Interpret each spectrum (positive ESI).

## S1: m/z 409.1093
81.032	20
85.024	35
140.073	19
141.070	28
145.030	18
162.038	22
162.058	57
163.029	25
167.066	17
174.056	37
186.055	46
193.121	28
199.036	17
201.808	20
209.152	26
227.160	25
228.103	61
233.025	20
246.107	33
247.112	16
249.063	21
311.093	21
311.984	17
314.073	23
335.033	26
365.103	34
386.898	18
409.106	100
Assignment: Tentative composition C17H22NaO10+. Another ion of the same compound would help confirm this. tR 1.8 min.

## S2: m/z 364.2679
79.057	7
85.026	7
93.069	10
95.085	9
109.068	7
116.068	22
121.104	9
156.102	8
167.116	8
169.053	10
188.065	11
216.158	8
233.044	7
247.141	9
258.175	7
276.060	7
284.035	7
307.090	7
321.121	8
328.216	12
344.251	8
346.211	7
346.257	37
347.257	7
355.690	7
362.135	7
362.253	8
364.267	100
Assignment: Ion formula C18H38NO6+; adduct and structure open. A better scan would help confirm this. tR 1.8 min.

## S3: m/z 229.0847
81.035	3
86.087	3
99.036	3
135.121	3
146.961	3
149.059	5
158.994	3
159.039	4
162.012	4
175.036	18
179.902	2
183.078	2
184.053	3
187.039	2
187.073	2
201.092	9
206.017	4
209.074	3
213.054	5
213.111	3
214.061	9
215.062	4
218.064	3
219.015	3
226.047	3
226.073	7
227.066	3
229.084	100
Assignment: Ion formula C14H13O3+; adduct and structure open. tR 1.8 min.

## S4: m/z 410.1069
103.076	3
119.044	3
147.081	3
148.078	3
162.054	100	C9H8NO2+
163.055	7
166.078	3
173.003	3
177.055	18	C13H7N+•
178.063	4	C13H8N+
203.050	4
229.117	9
233.030	6
247.062	4
262.084	4
271.111	4
285.108	4
304.124	3
314.079	4
321.060	3
324.141	3
326.071	3
346.085	3
349.093	3
358.083	3
382.789	4
408.165	7
410.107	6	C18H20NO10+ (precursor)
Assignment: Ion C18H20NO10+, likely [M+H]+ of C18H19NO10; structure open. A better scan would help confirm this. tR 1.8 min.

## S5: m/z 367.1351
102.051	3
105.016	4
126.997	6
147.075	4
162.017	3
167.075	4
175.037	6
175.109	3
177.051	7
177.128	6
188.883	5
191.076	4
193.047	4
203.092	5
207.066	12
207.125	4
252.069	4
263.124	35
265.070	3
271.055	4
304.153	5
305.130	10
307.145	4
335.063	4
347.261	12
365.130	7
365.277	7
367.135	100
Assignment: Ion formula C16H24NaO8+; adduct and structure open. A better scan would help confirm this. tR 1.9 min.

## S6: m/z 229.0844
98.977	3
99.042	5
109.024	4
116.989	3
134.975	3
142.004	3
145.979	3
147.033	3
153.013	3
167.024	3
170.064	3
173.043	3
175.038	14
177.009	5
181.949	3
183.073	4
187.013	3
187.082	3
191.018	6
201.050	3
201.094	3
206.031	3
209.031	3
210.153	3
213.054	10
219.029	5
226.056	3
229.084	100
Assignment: Ion formula C14H13O3+; adduct and structure open. tR 1.9 min.

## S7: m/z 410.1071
144.042	1
162.054	100	C9H8NO2+
163.057	8
174.053	4	C10H8NO2+
228.100	10	C14H14NO2+
229.102	3
246.110	4	C14H16NO3+
313.079	2
331.094	2
390.134	1
408.163	10
410.107	11	C18H20NO10+ (precursor)
Assignment: Ion C18H20NO10+, likely [M+H]+ of C18H19NO10; structure open. tR 1.9 min.
Possible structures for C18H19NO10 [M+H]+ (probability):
  O=C(O)CC(=O)OCC1OC(Oc2cccc3ccc(O)nc23)C(O)C(O)C1O (in silico) 0.12
  other 0.88

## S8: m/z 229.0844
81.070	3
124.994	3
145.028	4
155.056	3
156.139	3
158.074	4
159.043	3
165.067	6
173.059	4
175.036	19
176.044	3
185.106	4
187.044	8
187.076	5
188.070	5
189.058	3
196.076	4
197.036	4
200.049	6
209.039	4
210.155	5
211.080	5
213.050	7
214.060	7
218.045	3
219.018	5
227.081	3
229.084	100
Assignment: Ion formula C14H13O3+; adduct and structure open. tR 1.9 min.

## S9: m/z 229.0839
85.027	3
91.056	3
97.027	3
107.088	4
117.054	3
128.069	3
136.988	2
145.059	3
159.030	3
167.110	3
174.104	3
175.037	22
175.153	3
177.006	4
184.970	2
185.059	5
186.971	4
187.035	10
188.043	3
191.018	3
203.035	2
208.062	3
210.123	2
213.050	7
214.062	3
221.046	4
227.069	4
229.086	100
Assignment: Tentative composition C14H13O3+. tR 1.9 min.

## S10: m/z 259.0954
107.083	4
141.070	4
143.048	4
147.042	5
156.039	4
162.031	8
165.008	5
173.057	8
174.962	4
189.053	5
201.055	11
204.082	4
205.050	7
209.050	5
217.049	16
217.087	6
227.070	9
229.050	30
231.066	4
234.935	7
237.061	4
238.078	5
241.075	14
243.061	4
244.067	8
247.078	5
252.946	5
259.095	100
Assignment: Ion formula C15H15O4+; adduct and structure open. tR 1.9 min.

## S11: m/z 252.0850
118.065	1
120.080	53	C8H10N+ phenylalanine immonium
121.064	2
121.084	3
128.050	1
131.045	2
135.025	1
145.102	2
146.059	17	C9H8NO+
164.071	1
166.083	5
180.057	1
188.069	17	C11H10NO2+
188.973	1
189.073	2
192.066	6
205.958	1
206.080	100	C11H12NO3+
207.083	13
208.084	1
213.028	1
216.058	1
231.050	1
233.060	1
234.072	10
235.078	2
235.166	2
252.083	23	C12H14NO5+ (precursor)
Assignment: Likely n-carboxyacetyl-d-phenylalanine, O=C(O)CC(=O)NC(Cc1ccccc1)C(=O)O (C12H13NO5, [M+H]+). tR 2.0 min.
Possible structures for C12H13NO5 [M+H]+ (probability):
  n-carboxyacetyl-d-phenylalanine, O=C(O)CC(=O)NC(Cc1ccccc1)C(=O)O 0.74
  other 0.26

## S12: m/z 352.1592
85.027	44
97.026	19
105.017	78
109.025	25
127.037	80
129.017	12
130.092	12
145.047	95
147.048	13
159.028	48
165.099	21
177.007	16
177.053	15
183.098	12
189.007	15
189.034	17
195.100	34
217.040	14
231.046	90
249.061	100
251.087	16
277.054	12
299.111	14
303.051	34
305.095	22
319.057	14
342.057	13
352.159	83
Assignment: Ion formula C14H26NO9+; adduct and structure open. tR 2.0 min.

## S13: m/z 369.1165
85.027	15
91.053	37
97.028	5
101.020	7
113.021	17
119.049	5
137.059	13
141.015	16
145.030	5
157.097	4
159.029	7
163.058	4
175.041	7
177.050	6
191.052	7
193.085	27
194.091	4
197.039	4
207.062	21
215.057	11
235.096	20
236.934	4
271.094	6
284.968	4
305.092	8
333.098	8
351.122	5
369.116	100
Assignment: Ion formula C17H21O9+; adduct and structure open. A better scan would help confirm this. tR 2.0 min.

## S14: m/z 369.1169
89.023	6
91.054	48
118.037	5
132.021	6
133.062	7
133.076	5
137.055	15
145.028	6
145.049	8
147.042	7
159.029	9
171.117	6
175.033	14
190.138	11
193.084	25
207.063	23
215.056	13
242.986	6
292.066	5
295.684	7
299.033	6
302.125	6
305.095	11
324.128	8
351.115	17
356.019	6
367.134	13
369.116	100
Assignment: Tentative composition C17H21O9+. tR 2.0 min.

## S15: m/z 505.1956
119.046	5
127.039	4
145.028	4
145.050	5
147.042	9	C9H7O2+
175.036	14
176.041	3
177.057	9
188.071	3
207.065	100	C11H11O4+
208.066	22
209.127	4
215.102	3
242.116	7	C15H16NO2+
346.092	4
347.086	6	C16H15N2O7+
351.107	4
369.112	15	C27H15NO+•
370.121	4	C27H16NO+
397.077	4
406.118	4
407.183	4
413.203	4
447.034	3
487.206	4
488.188	7
489.211	6
503.209	19
Assignment: Tentative composition C28H29N2O7+. A better scan would help confirm this. tR 2.1 min.

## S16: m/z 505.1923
87.042	4
91.053	5	C7H7+
127.042	5
145.024	8	C4H5N2O4+
147.044	12	C9H7O2+
150.089	5
162.052	4
175.037	24	C10H7O3+
176.071	4	C10H10NO2+
177.052	23
179.068	4	C10H11O3+
207.063	100	C11H11O4+
207.132	4	C8H19N2O4+
208.068	11
209.061	4
229.096	5	C13H13N2O2+
242.114	4	C15H16NO2+
290.065	5	C14H12NO6+
305.147	4
326.130	5
369.121	10	C23H17N2O3+
391.120	5
488.196	19
489.220	6
502.193	7
503.134	6
503.212	13
505.195	9	C28H29N2O7+ (precursor)
Assignment: Tentative composition C28H29N2O7+. tR 2.1 min.

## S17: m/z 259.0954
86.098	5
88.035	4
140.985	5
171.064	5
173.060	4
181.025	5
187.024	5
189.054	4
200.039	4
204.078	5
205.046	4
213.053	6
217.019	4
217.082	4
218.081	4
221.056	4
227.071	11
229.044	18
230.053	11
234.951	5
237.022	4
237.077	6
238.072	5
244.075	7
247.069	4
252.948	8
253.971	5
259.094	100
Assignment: Precursor loses C2H6O to 213.053. No confident formula. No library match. tR 2.1 min.

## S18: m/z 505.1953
85.029	9
97.030	11
99.062	8
145.028	7	C9H5O2+
145.050	8
150.098	7
159.000	10
163.061	10	C9H9NO2+•
175.038	33	C10H7O3+
177.028	9	C8H5N2O3+
177.053	31	C10H9O3+
201.094	7
207.063	100	C11H11O4+
208.073	7	C14H10NO+
242.118	18
243.103	9
256.143	11	C17H20O2+•
272.103	7	C19H14NO+
279.046	9	C13H11O7+
307.104	12	C18H15N2O3+
311.159	13
316.045	13
346.087	14	C17H16NO7+
349.102	7	C16H17N2O7+
369.113	15	C27H15NO+•
375.153	8	C19H23N2O6+
488.194	14	C28H28N2O6+•
503.194	18
Assignment: Tentative composition C28H29N2O7+. A better scan would help confirm this. tR 2.1 min.

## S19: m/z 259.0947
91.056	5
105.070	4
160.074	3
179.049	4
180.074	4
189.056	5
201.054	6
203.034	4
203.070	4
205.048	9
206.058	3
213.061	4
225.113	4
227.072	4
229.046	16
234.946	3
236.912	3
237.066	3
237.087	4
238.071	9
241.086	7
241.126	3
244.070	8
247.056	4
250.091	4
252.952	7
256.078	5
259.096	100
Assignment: Ion formula C15H15O4+; adduct and structure open. tR 2.1 min.

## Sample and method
Sample origin: Citrus sinensis
MS platform: maXis 4G
Preparation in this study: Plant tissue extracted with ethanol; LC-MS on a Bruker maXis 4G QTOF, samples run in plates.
Genotype: rootstock: Cleopatra Mandarin
Material: Roots
Strain: Temple
Hlb disease rating: 3.5
Dataset: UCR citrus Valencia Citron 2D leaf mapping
